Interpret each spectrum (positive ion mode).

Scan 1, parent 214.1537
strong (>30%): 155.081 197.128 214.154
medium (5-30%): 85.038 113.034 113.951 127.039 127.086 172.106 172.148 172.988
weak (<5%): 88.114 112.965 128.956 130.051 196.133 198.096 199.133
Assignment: Ion C10H20N3O2+, likely [M+H]+ of C10H19N3O2; structure open. tR 0.8 min.
Peak formulas, by exact mass: 214.154 C10H20N3O2+ (precursor); 197.128 C10H17N2O2+ loss of NH3; 155.081 C7H11N2O2+ loss of C3H9N; 127.086 C6H11N2O+ loss of C4H9NO; 113.034 C4H5N2O2+ loss of C6H15N; 85.038 C3H5N2O+ loss of C7H15NO

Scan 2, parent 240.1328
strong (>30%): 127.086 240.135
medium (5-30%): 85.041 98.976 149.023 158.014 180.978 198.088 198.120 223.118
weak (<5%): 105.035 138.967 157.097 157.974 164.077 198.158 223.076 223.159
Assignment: Low-mass fragments fit 85.041 C3H5N2O+. No formula scored well. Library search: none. tR 1.0 min.

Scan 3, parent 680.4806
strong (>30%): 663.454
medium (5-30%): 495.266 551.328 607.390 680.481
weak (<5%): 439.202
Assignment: Likely Tris(2,4-di-tert-butylphenyl)phosphate, CC(C)(C)c1ccc(OP(=O)(Oc2ccc(C(C)(C)C)cc2C(C)(C)C)Oc2ccc(C(C)(C)C)cc2C(C)(C)C)c(C(C)(C)C)c1 or a close isomer (C42H63O4P, [M+NH4]+). tR 1.6 min.
Peak formulas, by exact mass: 680.481 C42H67NO4P+ (precursor); 663.454 C42H64O4P+ loss of NH3; 607.390 C38H56O4P+ loss of C4H11N; 551.328 C34H48O4P+ loss of C8H19N; 495.266 C30H40O4P+ loss of C12H27N
Candidates for C42H63O4P [M+NH4]+, with the chance of each: Tris(2,4-di-tert-butylphenyl)phosphate, CC(C)(C)c1ccc(OP(=O)(Oc2ccc(C(C)(C)C)cc2C(C)(C)C)Oc2ccc(C(C)(C)C)cc2C(C)(C)C)c(C(C)(C)C)c1 (0.36); tris(3,5-ditert-butylphenyl) phosphate, CC(C)(C)c1cc(OP(=O)(Oc2cc(C(C)(C)C)cc(C(C)(C)C)c2)Oc2cc(C(C)(C)C)cc(C(C)(C)C)c2)cc(C(C)(C)C)c1 (0.04); other (0.60)

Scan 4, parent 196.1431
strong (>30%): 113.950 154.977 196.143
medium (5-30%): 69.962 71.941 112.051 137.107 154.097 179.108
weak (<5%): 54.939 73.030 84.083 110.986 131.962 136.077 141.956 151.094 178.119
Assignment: Precursor loses C3H6 to 154.097. Low-mass fragments fit 137.107 C8H13N2+. No formula scored well. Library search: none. tR 3.0 min.

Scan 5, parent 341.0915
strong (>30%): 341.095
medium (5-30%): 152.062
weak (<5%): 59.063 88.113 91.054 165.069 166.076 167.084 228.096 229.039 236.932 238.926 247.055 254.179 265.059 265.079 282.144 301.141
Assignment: Ion C19H18O4P+, likely [M+H]+ of C19H17O4P; structure open. tR 4.4 min.

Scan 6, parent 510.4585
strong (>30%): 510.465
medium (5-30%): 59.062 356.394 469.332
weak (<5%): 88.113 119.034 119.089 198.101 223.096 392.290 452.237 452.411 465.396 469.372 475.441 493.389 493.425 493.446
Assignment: Low-mass fragments fit 88.113 C5H14N+. No formula scored well. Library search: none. tR 6.0 min.

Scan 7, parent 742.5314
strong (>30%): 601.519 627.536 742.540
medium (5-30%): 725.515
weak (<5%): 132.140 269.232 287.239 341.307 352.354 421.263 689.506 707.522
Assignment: Tentative composition C41H77NO8P+. tR 6.6 min.
Peak formulas, by exact mass: 742.540 C41H77NO8P+ (precursor); 725.515 C41H74O8P+ loss of NH3; 601.519 C39H69O4+ loss of C2H8NO4P

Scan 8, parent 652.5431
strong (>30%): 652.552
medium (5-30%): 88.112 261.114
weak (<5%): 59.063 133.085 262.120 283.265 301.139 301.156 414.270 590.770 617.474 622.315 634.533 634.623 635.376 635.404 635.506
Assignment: Precursor loses H2O to 634.533. Low-mass fragments fit 88.112 C5H14N+. No formula scored well. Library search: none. tR 7.1 min.

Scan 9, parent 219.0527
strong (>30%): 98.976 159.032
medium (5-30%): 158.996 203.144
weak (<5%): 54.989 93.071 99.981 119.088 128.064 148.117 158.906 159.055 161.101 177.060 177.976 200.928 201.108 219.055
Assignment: Precursor loses C2H4O2 to 159.032. Candidate ion formulas, none certain: C8H12ClN2O3+, score 0.11. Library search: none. tR 7.9 min.

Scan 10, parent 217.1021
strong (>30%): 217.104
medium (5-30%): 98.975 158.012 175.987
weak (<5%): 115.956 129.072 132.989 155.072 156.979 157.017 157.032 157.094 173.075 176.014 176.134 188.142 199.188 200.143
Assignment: No formula scored well. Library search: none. tR 8.0 min.

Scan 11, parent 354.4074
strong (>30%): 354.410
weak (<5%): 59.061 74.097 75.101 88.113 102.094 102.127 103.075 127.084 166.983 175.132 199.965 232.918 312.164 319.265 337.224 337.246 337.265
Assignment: Low-mass fragments fit 102.127 C6H16N+, 88.113 C5H14N+, 74.097 C4H12N+, 59.061 C2H7N2+. No formula scored well. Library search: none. tR 8.7 min.

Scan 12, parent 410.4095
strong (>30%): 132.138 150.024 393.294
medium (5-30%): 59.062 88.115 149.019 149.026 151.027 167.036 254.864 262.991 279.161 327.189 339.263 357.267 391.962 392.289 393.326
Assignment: Low-mass fragments fit 132.138 C7H18NO+. No formula scored well. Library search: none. tR 9.0 min.

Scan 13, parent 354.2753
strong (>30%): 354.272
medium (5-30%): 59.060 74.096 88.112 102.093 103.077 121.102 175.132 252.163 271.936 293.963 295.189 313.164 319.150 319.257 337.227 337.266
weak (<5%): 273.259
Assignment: Low-mass fragments fit 121.102 C9H13+, 103.077 C5H11O2+, 88.112 C5H14N+, 74.096 C4H12N+, 59.060 C2H7N2+. No formula scored well. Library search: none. tR 9.1 min.

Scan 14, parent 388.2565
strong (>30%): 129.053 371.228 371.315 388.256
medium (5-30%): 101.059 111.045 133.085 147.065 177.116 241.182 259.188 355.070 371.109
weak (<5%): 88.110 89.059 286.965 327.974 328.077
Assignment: Tentative composition C16H38NO9+. tR 9.1 min.
Peak formulas, by exact mass: 388.256 C16H38NO9+ (precursor); 371.228 C16H35O9+ loss of NH3; 259.188 C14H27O4+ loss of C2H11NO5; 241.182 C14H25O3+ loss of C2H13NO6; 147.065 C6H11O4+; 133.085 C6H13O3+; 129.053 C6H9O3+; 111.045 C6H7O2+; 101.059 C5H9O2+

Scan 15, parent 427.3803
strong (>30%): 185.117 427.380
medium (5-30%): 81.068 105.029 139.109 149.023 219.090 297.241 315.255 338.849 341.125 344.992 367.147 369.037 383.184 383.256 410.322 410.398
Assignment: Candidate ion formulas, none certain: C26H51O4+, score 0.23. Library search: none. tR 9.5 min.

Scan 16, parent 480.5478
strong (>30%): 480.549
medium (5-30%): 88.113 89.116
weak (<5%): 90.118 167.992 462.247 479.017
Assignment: Tentative composition C33H70N+. This scan alone may not settle the call. tR 9.6 min.
Peak formulas, by exact mass: 480.549 C33H70N+ (precursor); 88.113 C5H14N+
Candidates for C33H69N [M+H]+, with the chance of each: N-hexadecyl-N-methylhexadecan-1-amine, CCCCCCCCCCCCCCCCN(C)CCCCCCCCCCCCCCCC (0.26); N-methyl-N-tetradecyloctadecan-1-amine, CCCCCCCCCCCCCCCCCCN(C)CCCCCCCCCCCCCC (0.06); other (0.68)

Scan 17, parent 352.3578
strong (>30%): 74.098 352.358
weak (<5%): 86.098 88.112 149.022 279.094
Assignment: Tentative composition C23H46NO+. tR 9.9 min.
Peak formulas, by exact mass: 352.358 C23H46NO+ (precursor); 74.098 C4H12N+

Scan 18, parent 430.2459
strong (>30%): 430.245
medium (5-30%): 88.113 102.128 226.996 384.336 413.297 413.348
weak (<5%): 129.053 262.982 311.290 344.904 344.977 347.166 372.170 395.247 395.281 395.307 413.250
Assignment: Low-mass fragments fit 102.128 C6H16N+, 88.113 C5H14N+. No formula scored well. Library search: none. tR 11.0 min.

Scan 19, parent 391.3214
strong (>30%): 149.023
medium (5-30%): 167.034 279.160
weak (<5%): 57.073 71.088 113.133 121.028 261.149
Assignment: Ion C25H43O3+, likely [M+H]+ of C25H42O3; structure open. tR 11.7 min.

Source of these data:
Organism: Mus musculus
Treatment: high-fat diet
Time: 24 weeks of age
Material: dorsal root ganglia
Strain: C57BL/6
Data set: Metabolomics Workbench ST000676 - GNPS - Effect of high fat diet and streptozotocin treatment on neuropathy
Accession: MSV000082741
